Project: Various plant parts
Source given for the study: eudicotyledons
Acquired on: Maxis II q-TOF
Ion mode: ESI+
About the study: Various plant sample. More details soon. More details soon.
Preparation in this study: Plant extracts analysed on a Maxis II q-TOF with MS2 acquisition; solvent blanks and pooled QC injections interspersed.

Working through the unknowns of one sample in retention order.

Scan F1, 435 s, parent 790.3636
573.2640:20 531.2676:21[C25H41NO11+•] 475.2233:29 471.2397:31 457.2199:20[C26H33O7+] 415.2065:60[C31H27O+] 397.2010:45[C24H29O5+] 387.2134:17 373.2019:45[C22H29O5+] 355.1920:76[C25H25NO+•] 338.1867:20[C22H26O3+•] 337.1785:36[C22H25O3+] 319.1699:29[C22H23O2+] 313.1769:29 309.1940:22[C17H27NO4+•] 295.1665:96 277.1560:100 267.1718:29 259.1469:17 249.1586:29 221.1403:19[C13H19NO2+•] 105.0339:67[C7H5O+]
Assignment: The ion is C40H56NO15+.

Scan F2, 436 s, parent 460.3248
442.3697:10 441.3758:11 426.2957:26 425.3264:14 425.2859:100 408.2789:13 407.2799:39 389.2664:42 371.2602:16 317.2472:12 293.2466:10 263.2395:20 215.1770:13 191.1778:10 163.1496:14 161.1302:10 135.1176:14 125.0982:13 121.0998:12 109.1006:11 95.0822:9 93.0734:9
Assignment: Ion formula probably C24H46NO7+. This scan alone may not settle the call.

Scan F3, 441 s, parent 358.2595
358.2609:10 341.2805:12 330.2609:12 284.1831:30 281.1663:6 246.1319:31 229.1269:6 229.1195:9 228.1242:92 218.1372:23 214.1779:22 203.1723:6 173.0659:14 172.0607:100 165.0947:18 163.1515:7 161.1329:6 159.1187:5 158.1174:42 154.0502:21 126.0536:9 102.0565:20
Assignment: Fragments with one fitting formula: 158.1174 C8H16NO2+, 154.0502 C7H8NO3+.

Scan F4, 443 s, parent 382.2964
331.2649:50 313.2532:39 236.1282:29 221.1513:45 199.1445:16 187.1462:20 175.1483:25 173.1314:16 171.1180:14 161.1327:42 147.1178:28 135.1175:100 133.1016:51 125.0964:19[C8H13O+] 121.1022:35 119.0862:15[C9H11+] 109.1014:50[C8H13+] 107.0851:27[C8H11+] 105.0704:27[C8H9+] 95.0849:20[C7H11+] 93.0697:42[C7H9+] 85.0637:16
Assignment: Ion formula probably C22H40NO4+.

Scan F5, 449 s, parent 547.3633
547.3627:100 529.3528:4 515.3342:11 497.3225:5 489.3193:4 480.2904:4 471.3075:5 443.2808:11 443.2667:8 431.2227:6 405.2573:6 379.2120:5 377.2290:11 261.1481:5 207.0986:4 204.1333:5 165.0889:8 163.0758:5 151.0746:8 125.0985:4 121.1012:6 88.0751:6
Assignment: Neutral losses: H2O to 529.3528. Fragments with one fitting formula: 88.0751 C4H10NO+.

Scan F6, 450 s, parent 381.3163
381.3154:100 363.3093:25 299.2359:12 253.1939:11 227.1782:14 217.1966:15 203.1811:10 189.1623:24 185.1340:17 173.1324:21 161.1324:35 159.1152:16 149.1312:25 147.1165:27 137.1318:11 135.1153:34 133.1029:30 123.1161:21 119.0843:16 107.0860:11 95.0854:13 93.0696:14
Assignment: Ion formula probably C27H41O+. Another ion of the same compound would help confirm this.

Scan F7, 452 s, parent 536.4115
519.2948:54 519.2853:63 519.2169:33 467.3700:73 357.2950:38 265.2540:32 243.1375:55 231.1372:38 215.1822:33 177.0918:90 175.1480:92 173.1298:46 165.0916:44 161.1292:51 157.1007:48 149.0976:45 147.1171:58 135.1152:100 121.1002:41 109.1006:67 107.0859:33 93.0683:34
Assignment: Fragments with one fitting formula: 165.0916 C10H13O2+, 157.1007 C12H13+, 109.1006 C8H13+, 107.0859 C8H11+.

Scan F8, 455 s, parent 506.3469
506.3459:5[C29H48NO6+ (precursor)] 489.3511:4 471.3389:4 455.3139:5 245.1523:6 206.1254:10 205.1222:100[C13H17O2+] 203.1063:4[C13H15O2+] 189.1262:7 165.0910:40[C10H13O2+] 135.1156:4
Assignment: Ion C29H48NO6+, likely [M+NH4]+ of C29H44O6; structure open.
